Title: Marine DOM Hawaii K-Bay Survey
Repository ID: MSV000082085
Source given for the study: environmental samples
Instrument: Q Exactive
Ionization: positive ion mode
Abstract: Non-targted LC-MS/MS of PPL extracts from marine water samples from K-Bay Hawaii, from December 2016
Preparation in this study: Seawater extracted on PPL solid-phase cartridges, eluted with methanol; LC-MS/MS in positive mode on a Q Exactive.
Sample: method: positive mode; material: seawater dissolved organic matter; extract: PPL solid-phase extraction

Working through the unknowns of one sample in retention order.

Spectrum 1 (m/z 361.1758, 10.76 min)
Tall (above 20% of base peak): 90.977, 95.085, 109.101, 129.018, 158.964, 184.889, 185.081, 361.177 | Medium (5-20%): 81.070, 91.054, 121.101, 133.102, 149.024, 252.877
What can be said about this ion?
Low-mass fragments fit 121.101 C9H13+, 109.101 C8H13+, 95.085 C7H11+. No formula scored well. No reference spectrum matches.

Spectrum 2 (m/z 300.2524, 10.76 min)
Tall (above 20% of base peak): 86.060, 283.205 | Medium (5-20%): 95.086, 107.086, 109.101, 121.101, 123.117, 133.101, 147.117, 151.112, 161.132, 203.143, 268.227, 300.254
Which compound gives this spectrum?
Low-mass fragments fit 109.101 C8H13+, 95.086 C7H11+, 86.060 C4H8NO+. No formula scored well. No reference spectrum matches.

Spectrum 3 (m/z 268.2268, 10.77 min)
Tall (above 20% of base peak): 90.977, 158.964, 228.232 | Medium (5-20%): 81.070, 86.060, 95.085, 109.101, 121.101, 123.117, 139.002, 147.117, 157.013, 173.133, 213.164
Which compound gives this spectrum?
Low-mass fragments fit 109.101 C8H13+, 95.085 C7H11+, 86.060 C4H8NO+. No formula scored well. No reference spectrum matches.

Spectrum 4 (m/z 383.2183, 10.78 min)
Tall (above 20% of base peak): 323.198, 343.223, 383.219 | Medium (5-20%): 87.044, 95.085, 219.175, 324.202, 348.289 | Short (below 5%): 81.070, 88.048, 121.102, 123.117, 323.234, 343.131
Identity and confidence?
Low-mass fragments fit 123.117 C9H15+, 95.085 C7H11+, 87.044 C4H7O2+. No formula scored well. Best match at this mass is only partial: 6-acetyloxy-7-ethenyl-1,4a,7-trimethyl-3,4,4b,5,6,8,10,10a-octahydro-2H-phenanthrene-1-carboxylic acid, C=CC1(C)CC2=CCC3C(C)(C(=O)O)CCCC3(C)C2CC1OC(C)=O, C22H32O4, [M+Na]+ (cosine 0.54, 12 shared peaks).

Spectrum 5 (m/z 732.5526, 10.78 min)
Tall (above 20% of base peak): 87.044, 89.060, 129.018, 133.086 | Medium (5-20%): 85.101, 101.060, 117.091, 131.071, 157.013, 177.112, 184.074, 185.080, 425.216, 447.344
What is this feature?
Low-mass fragments fit 89.060 C4H9O2+, 87.044 C4H7O2+, 85.101 C6H13+. Possible markers: 89.060 (polyethylene glycol unit). No formula scored well. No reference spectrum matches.

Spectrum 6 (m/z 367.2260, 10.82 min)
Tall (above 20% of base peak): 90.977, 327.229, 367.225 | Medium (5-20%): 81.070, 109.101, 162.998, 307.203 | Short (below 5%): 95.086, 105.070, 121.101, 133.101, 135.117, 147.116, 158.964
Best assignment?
Low-mass fragments fit 121.101 C9H13+, 109.101 C8H13+, 81.070 C6H9+. No formula scored well. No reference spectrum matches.

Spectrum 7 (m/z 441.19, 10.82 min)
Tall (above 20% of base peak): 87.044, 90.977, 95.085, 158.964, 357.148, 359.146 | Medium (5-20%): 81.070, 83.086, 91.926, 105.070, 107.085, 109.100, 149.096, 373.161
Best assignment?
Low-mass fragments fit 109.100 C8H13+, 95.085 C7H11+, 87.044 C4H7O2+. No formula scored well. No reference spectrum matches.

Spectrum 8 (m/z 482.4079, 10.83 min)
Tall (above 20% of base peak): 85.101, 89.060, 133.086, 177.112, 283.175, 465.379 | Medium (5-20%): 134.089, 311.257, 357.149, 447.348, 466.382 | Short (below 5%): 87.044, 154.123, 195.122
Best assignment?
Low-mass fragments fit 89.060 C4H9O2+, 85.101 C6H13+. Possible markers: 89.060 (polyethylene glycol unit). No formula scored well. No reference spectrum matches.
